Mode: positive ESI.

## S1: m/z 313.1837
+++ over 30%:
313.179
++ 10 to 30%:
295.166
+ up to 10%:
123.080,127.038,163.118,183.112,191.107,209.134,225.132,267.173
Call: Ion formula probably C20H25O3+. This scan alone may not settle the call. Elutes at 9.1 min.
Assigned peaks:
313.179 precursor
267.173 C19H23O+ loss of CH2O2
209.134 C16H17+ loss of C4H8O3
191.107 C12H15O2+ loss of C8H10O
127.038 C6H7O3+ loss of C14H18
123.080 C8H11O+ loss of C12H14O2

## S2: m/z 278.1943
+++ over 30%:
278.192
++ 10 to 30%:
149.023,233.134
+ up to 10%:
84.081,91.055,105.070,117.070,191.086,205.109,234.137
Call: Neutral losses: C2H7N to 233.134. Small ions: 84.081 C5H10N+. Elutes at 9.1 min.

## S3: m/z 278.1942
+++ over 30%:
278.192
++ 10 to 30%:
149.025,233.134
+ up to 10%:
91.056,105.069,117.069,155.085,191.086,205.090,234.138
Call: Formula candidates: C17H28NS+ (score 0.38, explains 69%). Elutes at 9.1 min.

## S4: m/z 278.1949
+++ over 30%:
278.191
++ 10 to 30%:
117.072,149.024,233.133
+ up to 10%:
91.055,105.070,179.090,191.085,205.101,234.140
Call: Formula candidates: C17H28NS+ (score 0.16, explains 65%). Elutes at 9.1 min.

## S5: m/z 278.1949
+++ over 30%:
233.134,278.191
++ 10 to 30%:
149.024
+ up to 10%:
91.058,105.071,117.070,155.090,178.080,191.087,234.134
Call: Formula candidates: C17H28NS+ (score 0.69, explains 77%). Top candidate: [M+H]+ of C17H27NS. Assuming C17H28NS+: fragment formulas: 233.134 C15H21S+, 191.087 C12H15S+, 155.090 C9H15S+, 117.070 C9H9+, 105.071 C8H9+, 91.058 C4H11S+. Elutes at 9.1 min.

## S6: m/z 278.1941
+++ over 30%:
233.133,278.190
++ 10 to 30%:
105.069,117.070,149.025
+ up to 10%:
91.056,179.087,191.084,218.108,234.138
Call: Formula candidates: C17H28NS+ (score 0.47, explains 62%). Elutes at 9.2 min.

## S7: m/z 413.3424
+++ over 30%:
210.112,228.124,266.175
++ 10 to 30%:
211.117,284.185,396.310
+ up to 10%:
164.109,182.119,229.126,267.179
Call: Ion C23H45N2O4+, likely [M+NH4]+ of C23H41NO4; structure open. Elutes at 9.3 min.
Assigned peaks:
396.310 C23H42NO4+ loss of NH3
284.185 C15H26NO4+ loss of C8H19N
228.124 C11H18NO4+ loss of C12H27N
210.112 C11H16NO3+
182.119 C10H16NO2+

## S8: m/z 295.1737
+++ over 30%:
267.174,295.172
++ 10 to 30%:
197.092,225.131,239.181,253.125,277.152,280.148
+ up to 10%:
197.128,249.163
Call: Ion formula probably C13H27O7+. Possibly formed in the source. Elutes at 9.3 min.

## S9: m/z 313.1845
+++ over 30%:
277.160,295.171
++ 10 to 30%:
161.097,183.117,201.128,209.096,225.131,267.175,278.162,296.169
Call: Formula candidates: C17H29O3S+ (score 0.23, explains 77%). Elutes at 9.4 min.

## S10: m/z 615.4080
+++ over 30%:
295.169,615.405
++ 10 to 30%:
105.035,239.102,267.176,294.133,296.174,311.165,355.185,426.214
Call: Unassigned. Elutes at 9.5 min.

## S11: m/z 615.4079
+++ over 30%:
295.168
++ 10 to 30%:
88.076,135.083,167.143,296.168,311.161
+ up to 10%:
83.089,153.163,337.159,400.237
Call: Small ions: 153.163 C11H21+, 88.076 C4H10NO+. Elutes at 9.5 min.

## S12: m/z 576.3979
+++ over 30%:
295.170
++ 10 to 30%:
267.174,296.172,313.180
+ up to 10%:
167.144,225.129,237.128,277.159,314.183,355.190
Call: Formula candidates: C30H59NO7P+ (score 0.17, explains 100%). Elutes at 9.6 min.

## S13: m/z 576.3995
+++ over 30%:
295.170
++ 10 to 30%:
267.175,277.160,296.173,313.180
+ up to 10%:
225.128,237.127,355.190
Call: Formula candidates: C30H59NO7P+ (score 0.27, explains 100%). Elutes at 9.6 min.

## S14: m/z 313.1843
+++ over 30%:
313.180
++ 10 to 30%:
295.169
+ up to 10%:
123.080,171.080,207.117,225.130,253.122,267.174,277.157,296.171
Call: Ion formula probably C20H25O3+. Elutes at 9.6 min.
Assigned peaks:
313.180 precursor
277.157 C20H21O+ loss of 2 H2O
267.174 C19H23O+ loss of CH2O2
253.122 C17H17O2+ loss of C3H8O
207.117 C16H15+ loss of C4H10O3
171.080 C12H11O+ loss of C8H14O2
123.080 C8H11O+ loss of C12H14O2

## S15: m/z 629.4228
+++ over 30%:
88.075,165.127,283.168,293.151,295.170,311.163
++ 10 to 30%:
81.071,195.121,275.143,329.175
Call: Small ions: 88.075 C4H10NO+, 81.071 C6H9+. Elutes at 9.6 min.

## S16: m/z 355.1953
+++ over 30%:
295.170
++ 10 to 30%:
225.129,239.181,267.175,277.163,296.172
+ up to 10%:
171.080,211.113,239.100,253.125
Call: Ion formula probably C22H27O4+. Elutes at 9.7 min.
Assigned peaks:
267.175 C19H23O+ loss of C3H4O3
239.181 C18H23+ loss of C4H4O4
225.129 C16H17O+ loss of C6H10O3
211.113 C15H15O+ loss of C7H12O3
171.080 C12H11O+ loss of C10H16O3

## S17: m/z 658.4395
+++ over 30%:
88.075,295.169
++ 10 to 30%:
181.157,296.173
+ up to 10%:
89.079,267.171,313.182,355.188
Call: Small ions: 88.075 C4H10NO+. Formula candidates: C31H64NO13+ (score 0.25, explains 85%). Elutes at 9.7 min.

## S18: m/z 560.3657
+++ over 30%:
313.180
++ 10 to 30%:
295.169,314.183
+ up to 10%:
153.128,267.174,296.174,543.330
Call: Ion formula probably C32H50NO7+. Elutes at 9.8 min.
Assigned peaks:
543.330 C32H47O7+ loss of NH3
313.180 C20H25O3+
267.174 C19H23O+
153.128 C10H17O+

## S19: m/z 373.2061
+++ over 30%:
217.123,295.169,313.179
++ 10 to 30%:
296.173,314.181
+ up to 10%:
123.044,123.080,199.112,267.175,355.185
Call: Ion C22H29O5+, likely [M+H]+ of C22H28O5; structure open. Elutes at 9.8 min.
Assigned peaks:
313.179 C20H25O3+ loss of C2H4O2
267.175 C19H23O+ loss of C3H6O4
217.123 C14H17O2+ loss of C8H12O3
199.112 C14H15O+ loss of C8H14O4
123.080 C8H11O+
123.044 C7H7O2+

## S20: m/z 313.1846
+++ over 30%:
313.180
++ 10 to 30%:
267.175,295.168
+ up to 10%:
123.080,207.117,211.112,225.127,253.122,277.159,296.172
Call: Unknown. Elutes at 9.9 min.

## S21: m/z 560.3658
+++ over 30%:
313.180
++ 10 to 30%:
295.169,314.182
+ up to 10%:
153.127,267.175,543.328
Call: Ion formula probably C32H50NO7+. Elutes at 9.9 min.
Assigned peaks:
543.328 C32H47O7+ loss of NH3
313.180 C20H25O3+
267.175 C19H23O+
153.127 C10H17O+

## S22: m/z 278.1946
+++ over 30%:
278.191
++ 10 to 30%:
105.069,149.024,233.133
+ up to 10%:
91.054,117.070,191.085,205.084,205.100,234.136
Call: Formula candidates: C17H28NS+ (score 0.35, explains 62%). Elutes at 9.9 min.

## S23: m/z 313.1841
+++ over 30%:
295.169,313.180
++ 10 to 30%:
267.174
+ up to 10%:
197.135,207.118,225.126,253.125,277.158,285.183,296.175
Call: Ion formula probably C20H25O3+. Elutes at 10.0 min.
Assigned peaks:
313.180 precursor
285.183 C19H25O2+ loss of CO
277.158 C20H21O+ loss of 2 H2O
267.174 C19H23O+ loss of CH2O2
253.125 C17H17O2+ loss of C3H8O
225.126 C16H17O+ loss of C4H8O2
207.118 C16H15+ loss of C4H10O3

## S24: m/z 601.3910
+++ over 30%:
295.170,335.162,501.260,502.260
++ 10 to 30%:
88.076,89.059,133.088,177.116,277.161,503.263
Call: Small ions: 89.059 C4H9O2+, 88.076 C4H10NO+. Possible markers: 89.059 (polyethylene glycol unit). Elutes at 10.1 min.

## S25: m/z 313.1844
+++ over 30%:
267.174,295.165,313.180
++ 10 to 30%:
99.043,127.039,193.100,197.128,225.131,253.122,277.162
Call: Neutral losses: 2 H2O to 277.162. Elutes at 10.1 min.

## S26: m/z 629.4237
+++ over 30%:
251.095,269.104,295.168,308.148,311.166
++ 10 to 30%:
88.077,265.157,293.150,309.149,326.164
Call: Small ions: 88.077 C4H10NO+. Elutes at 10.1 min.

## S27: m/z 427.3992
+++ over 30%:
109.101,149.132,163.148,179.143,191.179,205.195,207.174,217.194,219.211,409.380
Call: Unknown. Elutes at 10.2 min.

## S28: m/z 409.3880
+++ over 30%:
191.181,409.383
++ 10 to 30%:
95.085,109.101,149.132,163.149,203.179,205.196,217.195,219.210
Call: Small ions: 163.149 C12H19+. Elutes at 10.2 min.

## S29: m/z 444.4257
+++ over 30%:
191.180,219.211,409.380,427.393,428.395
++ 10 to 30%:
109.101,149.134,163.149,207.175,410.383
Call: Small ions: 163.149 C12H19+, 149.134 C11H17+. Elutes at 10.2 min.

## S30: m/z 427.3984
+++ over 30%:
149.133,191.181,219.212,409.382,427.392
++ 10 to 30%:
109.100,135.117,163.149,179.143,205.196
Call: Ion C30H51O+, likely [M+H]+ of C30H50O; structure open. This scan alone may not settle the call. Elutes at 10.2 min.
Assigned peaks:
427.392 precursor
409.382 C30H49+ loss of H2O
219.212 C16H27+
205.196 C15H25+
191.181 C14H23+
179.143 C12H19O+
163.149 C12H19+
149.133 C11H17+
135.117 C10H15+
109.100 C8H13+

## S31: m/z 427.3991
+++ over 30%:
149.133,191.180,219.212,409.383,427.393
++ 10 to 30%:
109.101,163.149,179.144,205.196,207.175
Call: Small ions: 163.149 C12H19+, 149.133 C11H17+. Elutes at 10.2 min.

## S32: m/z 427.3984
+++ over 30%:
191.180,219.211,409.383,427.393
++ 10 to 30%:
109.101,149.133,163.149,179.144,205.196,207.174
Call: Ion formula probably C30H51O+. This scan alone may not settle the call. Elutes at 10.2 min.
Assigned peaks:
427.393 precursor
409.383 C30H49+ loss of H2O
219.211 C16H27+
207.174 C14H23O+
205.196 C15H25+
191.180 C14H23+
179.144 C12H19O+
163.149 C12H19+
149.133 C11H17+
109.101 C8H13+

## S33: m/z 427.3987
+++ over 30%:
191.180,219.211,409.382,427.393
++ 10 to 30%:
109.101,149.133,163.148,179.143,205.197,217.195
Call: Ion formula probably C30H51O+. This scan alone may not settle the call. Elutes at 10.2 min.
Assigned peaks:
427.393 precursor
409.382 C30H49+ loss of H2O
219.211 C16H27+
217.195 C16H25+
205.197 C15H25+
191.180 C14H23+
179.143 C12H19O+
163.148 C12H19+
149.133 C11H17+
109.101 C8H13+

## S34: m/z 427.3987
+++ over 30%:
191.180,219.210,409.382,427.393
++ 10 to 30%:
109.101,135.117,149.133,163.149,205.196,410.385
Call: Ion formula probably C30H51O+. This scan alone may not settle the call. Elutes at 10.3 min.
Assigned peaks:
427.393 precursor
409.382 C30H49+ loss of H2O
219.210 C16H27+
205.196 C15H25+
191.180 C14H23+
163.149 C12H19+
149.133 C11H17+
135.117 C10H15+
109.101 C8H13+

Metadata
Source given for the study: eudicotyledons
Instrument: Maxis II q-TOF
Preparation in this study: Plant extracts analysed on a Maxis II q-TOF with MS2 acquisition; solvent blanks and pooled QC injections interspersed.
This injection: material: stem
Study: Various plant parts
Tags: Euphorbia, LC-MS
